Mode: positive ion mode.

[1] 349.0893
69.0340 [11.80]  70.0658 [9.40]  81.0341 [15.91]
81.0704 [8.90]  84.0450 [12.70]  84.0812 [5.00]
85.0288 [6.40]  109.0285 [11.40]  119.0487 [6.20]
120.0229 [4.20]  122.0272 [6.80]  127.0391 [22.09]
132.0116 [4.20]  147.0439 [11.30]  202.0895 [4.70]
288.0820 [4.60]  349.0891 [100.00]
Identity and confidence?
Fragments with one fitting formula: 127.0391 C6H7O3+, 109.0285 C6H5O2+, 85.0288 C4H5O2+, 84.0812 C5H10N+, 84.0450 C4H6NO+, 81.0704 C6H9+, 81.0341 C5H5O+, 69.0340 C4H5O+. Often a marker: 84.0812 (lysine or pipecolate immonium), 84.0450 (glutamate or glutamine fragment); isomers are possible. CE 27.5.

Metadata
Species named by the depositors: Physcomitrium patens
Mass spectrometer: Q Exactive
Title: Reference metabolome of Physcomitrium patens, several tissues, redundant spectra removed
